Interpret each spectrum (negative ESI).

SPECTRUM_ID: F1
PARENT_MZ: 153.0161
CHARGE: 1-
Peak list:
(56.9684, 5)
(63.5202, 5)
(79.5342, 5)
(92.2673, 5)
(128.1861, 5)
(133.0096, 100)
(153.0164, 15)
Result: C8H3F2O-; most likely C8H4F2O as [M-H]-. No structure assigned. A better scan would help confirm this. Retention 787 s. CE 40.

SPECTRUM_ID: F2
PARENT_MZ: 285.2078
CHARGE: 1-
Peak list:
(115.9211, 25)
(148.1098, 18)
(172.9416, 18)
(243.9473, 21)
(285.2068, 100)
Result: Ion formula probably C16H29O4-. Retention 788 s. CE 40.

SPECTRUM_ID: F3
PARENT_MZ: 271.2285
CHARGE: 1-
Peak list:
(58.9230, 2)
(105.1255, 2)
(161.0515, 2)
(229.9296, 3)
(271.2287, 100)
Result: Composition C16H31O3-; not identified further. A better scan would help confirm this. Retention 788 s. CE 40.

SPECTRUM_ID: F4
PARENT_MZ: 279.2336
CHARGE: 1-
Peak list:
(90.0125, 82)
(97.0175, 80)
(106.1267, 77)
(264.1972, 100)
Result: Ion formula probably C18H31O2-. A better scan would help confirm this. Much of the strong signal is not assigned to this ion. The spectrum may be mixed. Retention 789 s. CE 40.

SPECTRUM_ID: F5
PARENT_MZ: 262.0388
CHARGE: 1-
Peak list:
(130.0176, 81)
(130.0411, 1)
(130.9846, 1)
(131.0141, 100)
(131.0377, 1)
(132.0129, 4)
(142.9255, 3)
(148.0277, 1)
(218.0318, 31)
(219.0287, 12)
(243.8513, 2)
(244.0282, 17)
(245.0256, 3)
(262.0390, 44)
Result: Likely metal adduct ion. Retention 789 s. CE 40.

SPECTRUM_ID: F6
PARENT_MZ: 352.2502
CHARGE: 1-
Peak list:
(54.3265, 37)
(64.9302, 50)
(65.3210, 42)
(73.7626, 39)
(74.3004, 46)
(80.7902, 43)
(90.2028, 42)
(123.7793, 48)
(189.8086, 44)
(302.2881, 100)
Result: Ion formula probably C20H34NO4-. Much of the strong signal is not assigned to this ion. Retention 790 s. CE 40.

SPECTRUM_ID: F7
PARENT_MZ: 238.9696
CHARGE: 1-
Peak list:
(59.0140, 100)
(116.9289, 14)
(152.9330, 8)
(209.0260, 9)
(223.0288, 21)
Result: Candidate ion formulas, none certain: C6H7O6S2- (53% of fragment height). Retention 791 s. CE 40.

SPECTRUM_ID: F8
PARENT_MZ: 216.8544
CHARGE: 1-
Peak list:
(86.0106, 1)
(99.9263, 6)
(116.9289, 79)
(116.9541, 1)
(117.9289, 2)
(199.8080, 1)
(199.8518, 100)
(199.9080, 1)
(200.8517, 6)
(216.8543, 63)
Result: Likely inorganic or metal-containing ion. Retention 793 s. CE 40.

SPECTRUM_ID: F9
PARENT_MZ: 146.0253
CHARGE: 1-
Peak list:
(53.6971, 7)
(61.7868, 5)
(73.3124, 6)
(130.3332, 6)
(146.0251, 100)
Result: Ion formula probably C8H4NO2-. A better scan would help confirm this. Retention 793 s. CE 40.

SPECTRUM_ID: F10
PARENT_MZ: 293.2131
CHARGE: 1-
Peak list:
(57.0345, 6) = C3H5O-
(59.0135, 3) = C2H3O2-
(113.0973, 17) = C7H13O-
(130.9763, 2)
(262.9300, 3)
(293.2120, 100) = C18H29O3- (precursor)
Result: A weak lead: FA 18:3;O, C18H30O3, [M-H]-. Retention 793 s. CE 40.

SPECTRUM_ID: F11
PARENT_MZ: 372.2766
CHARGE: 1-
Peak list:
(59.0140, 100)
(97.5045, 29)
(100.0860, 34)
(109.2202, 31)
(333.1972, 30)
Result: Ion formula probably C20H38NO5-. Much of the strong signal is not assigned to this ion. Retention 795 s. CE 40.

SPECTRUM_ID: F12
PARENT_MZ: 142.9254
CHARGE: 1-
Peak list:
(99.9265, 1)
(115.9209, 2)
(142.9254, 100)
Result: Ion formula probably C3BrN2-. Retention 796 s. CE 40.

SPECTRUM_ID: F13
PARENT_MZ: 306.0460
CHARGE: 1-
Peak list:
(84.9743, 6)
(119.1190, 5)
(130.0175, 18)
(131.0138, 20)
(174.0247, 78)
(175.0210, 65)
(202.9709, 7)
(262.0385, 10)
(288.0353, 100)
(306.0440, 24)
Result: Mass differences fit H2O to 288.0353. Candidate ion formulas, none certain: C14H10ClFN3O2- (88% of fragment height). Retention 797 s. CE 40.

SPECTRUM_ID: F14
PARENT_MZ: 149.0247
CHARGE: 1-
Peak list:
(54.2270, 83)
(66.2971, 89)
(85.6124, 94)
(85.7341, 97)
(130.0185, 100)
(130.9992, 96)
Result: Composition C8H5O3-; not identified further. A better scan would help confirm this. Much of the strong signal is not assigned to this ion. Retention 797 s. CE 40.

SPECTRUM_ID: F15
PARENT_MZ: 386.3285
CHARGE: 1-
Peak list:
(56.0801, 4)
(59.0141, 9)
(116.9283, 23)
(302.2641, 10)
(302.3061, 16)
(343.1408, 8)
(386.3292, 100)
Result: Ion formula probably C22H44NO4-. A better scan would help confirm this. Retention 799 s. CE 40.

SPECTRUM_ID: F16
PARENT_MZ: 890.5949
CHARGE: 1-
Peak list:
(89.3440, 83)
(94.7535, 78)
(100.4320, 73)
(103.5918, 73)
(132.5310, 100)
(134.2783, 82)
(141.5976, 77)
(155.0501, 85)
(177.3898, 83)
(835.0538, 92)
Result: Composition C50H85NO10P-; not identified further. A better scan would help confirm this. Much of the strong signal is not assigned to this ion. Retention 800 s. CE 40.

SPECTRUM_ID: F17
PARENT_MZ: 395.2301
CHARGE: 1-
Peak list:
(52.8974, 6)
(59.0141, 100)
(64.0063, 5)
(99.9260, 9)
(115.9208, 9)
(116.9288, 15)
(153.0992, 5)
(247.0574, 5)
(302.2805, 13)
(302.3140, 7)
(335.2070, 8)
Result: Candidate ion formulas, none certain: C18H35O9- (26% of fragment height). Retention 800 s. CE 40.

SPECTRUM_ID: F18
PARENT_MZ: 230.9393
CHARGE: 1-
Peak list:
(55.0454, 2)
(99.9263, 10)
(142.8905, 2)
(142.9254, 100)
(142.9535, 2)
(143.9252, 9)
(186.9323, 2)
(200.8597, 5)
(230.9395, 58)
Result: Likely inorganic or metal-containing ion. Retention 801 s. CE 40.

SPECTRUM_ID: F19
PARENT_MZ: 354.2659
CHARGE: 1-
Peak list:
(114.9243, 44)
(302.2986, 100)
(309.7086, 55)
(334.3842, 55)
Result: Ion formula probably C20H36NO4-. Much of the strong signal is not assigned to this ion. Retention 801 s. CE 40.

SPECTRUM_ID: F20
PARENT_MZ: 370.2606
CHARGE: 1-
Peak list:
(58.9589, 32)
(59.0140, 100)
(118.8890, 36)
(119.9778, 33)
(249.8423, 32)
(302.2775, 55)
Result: Ion formula probably C20H36NO5-. A better scan would help confirm this. Much of the strong signal is not assigned to this ion. Retention 801 s. CE 40.

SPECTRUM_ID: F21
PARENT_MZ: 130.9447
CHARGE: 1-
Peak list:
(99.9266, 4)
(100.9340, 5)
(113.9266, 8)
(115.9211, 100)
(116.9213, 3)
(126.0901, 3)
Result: Likely inorganic or metal-containing ion. Retention 801 s. CE 40.

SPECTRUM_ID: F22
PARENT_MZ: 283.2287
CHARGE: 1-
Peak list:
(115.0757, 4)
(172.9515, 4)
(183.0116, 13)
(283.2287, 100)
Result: Ion formula probably C17H31O3-. The spectrum may be mixed. Retention 802 s. CE 40.

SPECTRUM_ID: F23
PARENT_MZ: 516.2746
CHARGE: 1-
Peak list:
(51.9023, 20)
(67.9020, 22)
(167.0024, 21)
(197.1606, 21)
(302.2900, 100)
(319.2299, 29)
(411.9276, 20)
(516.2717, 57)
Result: Ion formula probably C25H43NO8P-. A better scan would help confirm this. Retention 802 s. CE 40.

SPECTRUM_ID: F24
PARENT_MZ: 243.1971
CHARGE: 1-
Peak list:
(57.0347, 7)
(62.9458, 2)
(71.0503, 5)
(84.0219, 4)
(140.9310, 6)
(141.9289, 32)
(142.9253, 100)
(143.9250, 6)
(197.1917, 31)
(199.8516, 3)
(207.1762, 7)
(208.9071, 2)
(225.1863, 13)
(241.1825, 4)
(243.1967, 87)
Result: Composition C14H27O3-; not identified further. Retention 803 s. CE 40.

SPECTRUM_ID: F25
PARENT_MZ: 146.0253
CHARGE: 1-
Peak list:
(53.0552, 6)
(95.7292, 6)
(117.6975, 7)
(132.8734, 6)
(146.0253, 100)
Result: Ion formula probably C8H4NO2-. A better scan would help confirm this. Retention 803 s. CE 40.

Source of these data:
Organism: Mus musculus
Instrument: Thermo Q Exactive HF hybrid Orbitrap
Preparation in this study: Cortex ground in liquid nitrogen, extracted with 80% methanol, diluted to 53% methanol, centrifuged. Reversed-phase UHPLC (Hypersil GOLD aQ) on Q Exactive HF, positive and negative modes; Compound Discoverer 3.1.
Material: anterior cingulate cortex
Strain: C57 (wild-type control for Shank3b)
Genotype: wild type
This injection: treatment: WT; chromatography: Reversed phase; Thermo Hypersil GOLD aQ (100 x 2.1mm,1.9um)
Dataset: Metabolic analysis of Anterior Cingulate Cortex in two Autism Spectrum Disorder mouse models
